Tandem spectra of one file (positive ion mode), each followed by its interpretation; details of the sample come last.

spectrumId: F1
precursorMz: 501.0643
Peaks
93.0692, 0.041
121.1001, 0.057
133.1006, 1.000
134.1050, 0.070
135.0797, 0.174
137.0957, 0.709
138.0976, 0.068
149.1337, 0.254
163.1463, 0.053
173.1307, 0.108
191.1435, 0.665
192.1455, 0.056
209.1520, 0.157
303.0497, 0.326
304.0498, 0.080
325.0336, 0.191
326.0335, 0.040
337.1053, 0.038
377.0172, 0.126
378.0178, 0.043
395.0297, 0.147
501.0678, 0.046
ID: Tentatively Quercetin-3-O-glucuronide, O=C(O)C1OC(Oc2c(-c3ccc(O)c(O)c3)oc3cc(O)cc(O)c3c2=O)C(O)C(O)C1O or a related isomer (C21H18O13, [M+Na]+). Likely class: Flavonoids. This scan alone may not settle the call. Elutes at 229 s.
Peaks:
93.0692 C7H9+
121.1001 C9H13+
133.1006 C10H13+
135.0797 C9H11O+
137.0957 C9H13O+
501.0678 precursor
Chance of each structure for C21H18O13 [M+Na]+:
27% Quercetin-3-O-glucuronide, O=C(O)C1OC(Oc2c(-c3ccc(O)c(O)c3)oc3cc(O)cc(O)c3c2=O)C(O)C(O)C1O
6% Hypolaetin 8-glucuronide, O=C(O)C1OC(Oc2c(O)cc(O)c3c(=O)cc(-c4ccc(O)c(O)c4)oc23)C(O)C(O)C1O
5% O=C(O)C1OC(Oc2cc3oc(-c4ccc(O)c(O)c4)cc(=O)c3c(O)c2O)C(O)C(O)C1O
62% something else

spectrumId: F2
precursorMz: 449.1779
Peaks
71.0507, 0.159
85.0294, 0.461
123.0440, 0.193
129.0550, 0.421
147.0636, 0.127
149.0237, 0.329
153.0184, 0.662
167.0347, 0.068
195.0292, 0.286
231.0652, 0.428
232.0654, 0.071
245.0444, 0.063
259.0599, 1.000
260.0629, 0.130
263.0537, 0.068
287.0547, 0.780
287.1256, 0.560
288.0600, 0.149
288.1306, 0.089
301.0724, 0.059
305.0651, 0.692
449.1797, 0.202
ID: C21H30NaO9+; most likely C21H30O9 as [M+Na]+. No structure assigned. This scan alone may not settle the call. Elutes at 231 s.
Peaks:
85.0294 C4H5O2+
123.0440 C7H7O2+
129.0550 C6H9O3+
149.0237 C8H5O3+
153.0184 C7H5O4+
167.0347 C8H7O4+
195.0292 C9H7O5+
231.0652 C13H11O4+
245.0444 C13H9O5+
287.1256 C15H20NaO4+
305.0651 C13H14NaO7+
449.1797 precursor

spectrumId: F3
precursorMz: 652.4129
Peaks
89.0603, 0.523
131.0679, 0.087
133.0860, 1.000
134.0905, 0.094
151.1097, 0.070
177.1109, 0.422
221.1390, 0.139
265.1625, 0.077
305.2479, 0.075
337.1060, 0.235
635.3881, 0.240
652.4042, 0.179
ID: Likely HO-PEG14-OH, OCCOCCOCCOCCOCCOCCOCCOCCOCCOCCOCCOCCOCCOCCO (C28H58O15, [M+NH4]+). Likely class: Organooxygen compounds. Elutes at 239 s.
Peaks:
89.0603 C4H9O2+
133.0860 C6H13O3+
221.1390 C10H21O5+
305.2479 C20H33O2+
635.3881 C28H59O15+ (loss of NH3)
652.4042 precursor
Chance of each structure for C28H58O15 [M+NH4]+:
84% HO-PEG14-OH, OCCOCCOCCOCCOCCOCCOCCOCCOCCOCCOCCOCCOCCOCCO
16% something else

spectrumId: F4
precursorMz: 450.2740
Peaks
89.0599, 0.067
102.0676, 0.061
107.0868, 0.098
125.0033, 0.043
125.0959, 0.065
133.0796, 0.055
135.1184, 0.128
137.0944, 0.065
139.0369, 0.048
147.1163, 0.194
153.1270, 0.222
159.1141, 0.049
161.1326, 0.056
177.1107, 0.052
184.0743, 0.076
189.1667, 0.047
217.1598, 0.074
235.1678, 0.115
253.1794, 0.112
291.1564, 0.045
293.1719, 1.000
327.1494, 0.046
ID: By mass alone: 161.1326 C12H17+, 147.1163 C11H15+, 89.0599 C4H9O2+. No confident formula. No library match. Elutes at 260 s.

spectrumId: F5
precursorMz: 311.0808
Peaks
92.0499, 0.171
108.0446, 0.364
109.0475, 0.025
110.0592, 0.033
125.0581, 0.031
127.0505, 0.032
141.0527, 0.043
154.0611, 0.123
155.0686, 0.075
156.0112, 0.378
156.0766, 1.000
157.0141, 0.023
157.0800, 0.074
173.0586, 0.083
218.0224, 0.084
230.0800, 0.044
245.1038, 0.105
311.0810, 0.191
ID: Likely Sulfadimethoxine, COc1cc(NS(=O)(=O)c2ccc(N)cc2)nc(OC)n1 (C12H14N4O4S, [M+H]+). Likely class: Benzene and substituted derivatives. Elutes at 262 s.
Peaks:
92.0499 C6H6N+
108.0446 C6H6NO+
154.0611 C6H8N3O2+
156.0112 C6H6NO2S+
156.0766 C6H10N3O2+
218.0224 C6H8N3O4S+ (loss of C6H7N)
245.1038 C12H13N4O2+ (loss of H2O2S)
311.0810 precursor
Chance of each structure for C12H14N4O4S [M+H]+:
79% Sulfadimethoxine, COc1cc(NS(=O)(=O)c2ccc(N)cc2)nc(OC)n1
9% sulphamoprine, COc1cc(OC)nc(NS(=O)(=O)c2ccc(N)cc2)n1
5% Sulfadoxine, COc1ncnc(NS(=O)(=O)c2ccc(N)cc2)c1OC
7% something else

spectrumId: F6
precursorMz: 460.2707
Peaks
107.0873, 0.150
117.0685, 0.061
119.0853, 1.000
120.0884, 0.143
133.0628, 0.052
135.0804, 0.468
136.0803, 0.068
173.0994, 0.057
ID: Tentative composition C26H38NO6+. This scan alone may not settle the call. Elutes at 379 s.
Peaks:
119.0853 C9H11+
135.0804 C9H11O+

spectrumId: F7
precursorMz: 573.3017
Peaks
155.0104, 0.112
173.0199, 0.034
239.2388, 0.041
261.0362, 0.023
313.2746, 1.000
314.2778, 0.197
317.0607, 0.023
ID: Probably LPI 16:0, C25H49O12P, as [M+H]+. Elutes at 409 s.
Peaks:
155.0104 C3H8O5P+
313.2746 C19H37O3+

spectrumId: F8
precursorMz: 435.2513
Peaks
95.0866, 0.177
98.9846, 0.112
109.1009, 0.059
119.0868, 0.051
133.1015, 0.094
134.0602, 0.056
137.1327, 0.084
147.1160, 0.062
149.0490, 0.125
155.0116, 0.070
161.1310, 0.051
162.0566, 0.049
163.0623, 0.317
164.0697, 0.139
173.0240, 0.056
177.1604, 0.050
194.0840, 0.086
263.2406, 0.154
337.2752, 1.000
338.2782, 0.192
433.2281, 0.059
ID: Tentatively the lipid LPA 18:2 (C21H39O7P, [M+H]+). This scan alone may not settle the call. Elutes at 427 s.
Peaks:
95.0866 C7H11+
98.9846 H4O4P+
109.1009 C8H13+
133.1015 C10H13+
137.1327 C10H17+
147.1160 C11H15+
337.2752 C21H37O3+ (loss of H3PO4)

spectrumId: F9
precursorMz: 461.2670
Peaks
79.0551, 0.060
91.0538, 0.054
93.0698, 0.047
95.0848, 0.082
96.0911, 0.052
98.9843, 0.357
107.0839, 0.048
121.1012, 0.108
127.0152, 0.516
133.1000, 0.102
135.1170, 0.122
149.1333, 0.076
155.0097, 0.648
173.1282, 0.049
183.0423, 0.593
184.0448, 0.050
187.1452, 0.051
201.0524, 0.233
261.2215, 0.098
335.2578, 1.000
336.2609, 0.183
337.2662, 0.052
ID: Tentatively CCC=CCC=CCC=CCCCCCCCC(=O)OCC(O)COP(=O)(O)OCC or a related isomer (C23H41O7P, [M+H]+). Elutes at 431 s.
Peaks:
79.0551 C6H7+
91.0538 C7H7+
93.0698 C7H9+
95.0848 C7H11+
98.9843 H4O4P+
121.1012 C9H13+
127.0152 C2H8O4P+
135.1170 C10H15+
149.1333 C11H17+
155.0097 C3H8O5P+
183.0423 C5H12O5P+
201.0524 C5H14O6P+
261.2215 C18H29O+
335.2578 C21H35O3+
Chance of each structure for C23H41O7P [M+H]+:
43% CCC=CCC=CCC=CCCCCCCCC(=O)OCC(O)COP(=O)(O)OCC
4% CCC=CCC=CCC=CCCCCCCCC(=O)OC(CO)COP(=O)(O)OCC (in silico)
53% something else

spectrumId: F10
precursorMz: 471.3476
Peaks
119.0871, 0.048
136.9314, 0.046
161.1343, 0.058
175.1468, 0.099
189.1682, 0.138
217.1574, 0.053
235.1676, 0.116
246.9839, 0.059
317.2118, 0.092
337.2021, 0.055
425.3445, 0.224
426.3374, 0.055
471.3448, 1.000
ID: Ion formula C30H47O4+; adduct and structure open. This scan alone may not settle the call. Elutes at 431 s.

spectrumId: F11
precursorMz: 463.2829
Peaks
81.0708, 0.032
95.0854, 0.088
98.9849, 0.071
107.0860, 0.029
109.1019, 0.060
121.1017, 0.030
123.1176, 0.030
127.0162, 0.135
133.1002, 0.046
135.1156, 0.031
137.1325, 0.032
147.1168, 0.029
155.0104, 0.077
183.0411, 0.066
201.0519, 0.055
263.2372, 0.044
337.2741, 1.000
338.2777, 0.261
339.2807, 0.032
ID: Tentatively CCCCCC=CCC=CCCCCCCCC(=O)OCC(O)COP(=O)(O)OCC or a related isomer (C23H43O7P, [M+H]+). Likely class: Glycerophospholipids. Elutes at 448 s.
Peaks:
95.0854 C7H11+
98.9849 H4O4P+
109.1019 C8H13+
127.0162 C2H8O4P+
133.1002 C10H13+
155.0104 C3H8O5P+
183.0411 C5H12O5P+
201.0519 C5H14O6P+
263.2372 C18H31O+
337.2741 C21H37O3+
Chance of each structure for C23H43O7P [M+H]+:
41% CCCCCC=CCC=CCCCCCCCC(=O)OCC(O)COP(=O)(O)OCC
5% CCCCCC=CCC=CCCCCCCCC(=O)OC(CO)COP(=O)(O)OCC (in silico)
54% something else

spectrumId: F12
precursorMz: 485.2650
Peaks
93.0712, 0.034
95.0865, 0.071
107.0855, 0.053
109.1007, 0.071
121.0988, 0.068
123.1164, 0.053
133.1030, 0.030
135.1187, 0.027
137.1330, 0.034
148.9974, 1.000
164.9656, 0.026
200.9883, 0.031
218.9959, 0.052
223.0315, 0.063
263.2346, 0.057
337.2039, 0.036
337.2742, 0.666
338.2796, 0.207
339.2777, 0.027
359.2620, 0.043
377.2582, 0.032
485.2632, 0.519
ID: Tentatively CCCCCC=CCC=CCCCCCCCC(=O)OCC(O)COP(=O)(O)OCC or a related isomer (C23H43O7P, [M+Na]+). Likely class: Glycerophospholipids. Elutes at 449 s.
Peaks:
95.0865 C7H11+
107.0855 C8H11+
109.1007 C8H13+
123.1164 C9H15+
148.9974 C2H7NaO4P+
263.2346 C16H32NaO+
337.2742 C21H37O3+
485.2632 precursor
Chance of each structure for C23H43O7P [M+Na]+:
35% CCCCCC=CCC=CCCCCCCCC(=O)OCC(O)COP(=O)(O)OCC
7% CCCCCC=CCC=CCCCCCCCC(=O)OCC(O)COP(=O)(OC)OC (in silico)
58% something else

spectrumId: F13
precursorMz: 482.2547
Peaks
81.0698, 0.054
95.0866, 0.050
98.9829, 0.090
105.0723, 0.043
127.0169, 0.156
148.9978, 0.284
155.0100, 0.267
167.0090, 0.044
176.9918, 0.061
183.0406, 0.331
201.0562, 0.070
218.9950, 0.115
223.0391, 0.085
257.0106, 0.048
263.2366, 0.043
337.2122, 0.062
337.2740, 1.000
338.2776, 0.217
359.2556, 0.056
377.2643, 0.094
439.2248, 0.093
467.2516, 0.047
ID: By mass alone: 95.0866 C7H11+, 81.0698 C6H9+. No confident formula. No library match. Elutes at 454 s.

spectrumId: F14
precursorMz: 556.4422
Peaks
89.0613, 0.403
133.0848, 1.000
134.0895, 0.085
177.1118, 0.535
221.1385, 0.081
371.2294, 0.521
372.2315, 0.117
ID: Ion formula C28H62NO9+; adduct and structure open. This scan alone may not settle the call. Elutes at 465 s.

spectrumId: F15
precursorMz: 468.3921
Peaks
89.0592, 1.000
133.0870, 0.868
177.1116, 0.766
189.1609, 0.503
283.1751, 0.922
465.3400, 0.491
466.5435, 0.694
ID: C24H54NO7+; most likely C24H50O7 as [M+NH4]+. No structure assigned. Likely class: Organooxygen compounds. Elutes at 467 s.
Peaks:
283.1751 C12H27O7+
Chance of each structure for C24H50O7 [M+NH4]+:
14% Hexaethylene glycol monododecyl ether, CCCCCCCCCCCCOCCOCCOCCOCCOCCOCCO
10% CCCCCCCCCCC(C)OCCOCCOCCOCCOCCOCCO (in silico)
5% CC(C)CC(C)CC(CC(C)C)OCCOCCOCCOCCOCCOCCO
71% something else

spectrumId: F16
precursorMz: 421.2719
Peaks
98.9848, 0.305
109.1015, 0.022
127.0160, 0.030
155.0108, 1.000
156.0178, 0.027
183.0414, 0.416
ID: Tentative composition C21H42O6P+. Elutes at 473 s.
Peaks:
98.9848 H4O4P+
155.0108 C3H8O5P+
183.0414 C5H12O5P+

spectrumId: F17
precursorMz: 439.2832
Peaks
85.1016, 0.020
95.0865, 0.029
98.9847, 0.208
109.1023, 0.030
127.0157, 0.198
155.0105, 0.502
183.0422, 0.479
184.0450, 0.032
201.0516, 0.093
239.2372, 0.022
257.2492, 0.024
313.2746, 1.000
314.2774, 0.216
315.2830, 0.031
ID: Tentatively CCCCCCCCCCCCCCCC(=O)OCC(O)COP(=O)(O)OCC or a related isomer (C21H43O7P, [M+H]+). Likely class: Glycerophospholipids. Elutes at 473 s.
Peaks:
98.9847 H4O4P+
127.0157 C2H8O4P+
155.0105 C3H8O5P+
183.0422 C5H12O5P+
201.0516 C5H14O6P+
313.2746 C19H37O3+
Chance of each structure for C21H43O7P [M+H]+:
69% CCCCCCCCCCCCCCCC(=O)OCC(O)COP(=O)(O)OCC
7% CCCCCCCCCCCCCCCC(=O)OCC(O)COP(=O)(OC)OC
24% something else

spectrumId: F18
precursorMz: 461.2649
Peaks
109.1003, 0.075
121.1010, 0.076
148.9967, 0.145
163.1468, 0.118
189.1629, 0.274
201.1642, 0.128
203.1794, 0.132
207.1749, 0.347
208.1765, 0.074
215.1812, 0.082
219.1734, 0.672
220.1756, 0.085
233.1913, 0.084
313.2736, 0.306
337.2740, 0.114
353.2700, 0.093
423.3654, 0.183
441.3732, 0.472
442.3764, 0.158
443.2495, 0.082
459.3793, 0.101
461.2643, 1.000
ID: Tentatively CCCCCCCCCCCCCCCC(=O)OCC(O)COP(=O)(O)OCC or a related isomer (C21H43O7P, [M+Na]+). Likely class: Glycerophospholipids. This scan alone may not settle the call. Elutes at 473 s.
Peaks:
109.1003 C8H13+
121.1010 C9H13+
148.9967 C2H7NaO4P+
189.1629 C14H21+
201.1642 C15H21+
203.1794 C15H23+
207.1749 C14H23O+
233.1913 C16H25O+
313.2736 C19H37O3+
353.2700 C21H37O4+
461.2643 precursor
Chance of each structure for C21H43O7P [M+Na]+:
63% CCCCCCCCCCCCCCCC(=O)OCC(O)COP(=O)(O)OCC
37% something else

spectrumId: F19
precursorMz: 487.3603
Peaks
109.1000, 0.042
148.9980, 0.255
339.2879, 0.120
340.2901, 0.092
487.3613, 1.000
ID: Ion formula C25H52NaO7+; adduct and structure open. This ion alone may not settle the call. Elutes at 481 s.

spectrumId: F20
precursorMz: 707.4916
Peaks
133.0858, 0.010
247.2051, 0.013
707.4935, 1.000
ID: C35H72NaO12+; most likely C35H72O12 as [M+Na]+. No structure assigned. This ion alone may not settle the call. Elutes at 483 s.
Peaks:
133.0858 C6H13O3+
247.2051 C17H27O+
707.4935 precursor

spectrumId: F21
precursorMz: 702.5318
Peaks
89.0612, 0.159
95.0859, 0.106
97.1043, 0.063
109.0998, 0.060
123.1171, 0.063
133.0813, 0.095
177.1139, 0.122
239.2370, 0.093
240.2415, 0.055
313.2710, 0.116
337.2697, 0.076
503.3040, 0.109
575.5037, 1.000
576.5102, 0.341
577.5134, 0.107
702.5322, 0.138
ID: Tentative composition C35H76NO12+. This scan alone may not settle the call. Elutes at 485 s.

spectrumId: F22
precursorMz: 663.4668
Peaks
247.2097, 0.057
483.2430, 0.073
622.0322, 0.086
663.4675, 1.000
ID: Tentative composition C33H68NaO11+. This ion alone may not settle the call. Elutes at 487 s.

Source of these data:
Source given for the study: food metagenome
Mass spectrometer: maXis
Study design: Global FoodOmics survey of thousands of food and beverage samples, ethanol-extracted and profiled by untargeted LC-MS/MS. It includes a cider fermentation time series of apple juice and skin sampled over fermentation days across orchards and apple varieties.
Material: food
Method: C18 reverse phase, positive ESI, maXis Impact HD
Dataset: GFOP - Food - Plate1-26;28
Tags: Food, Global FoodOmics, GFOP, Beverage
Repository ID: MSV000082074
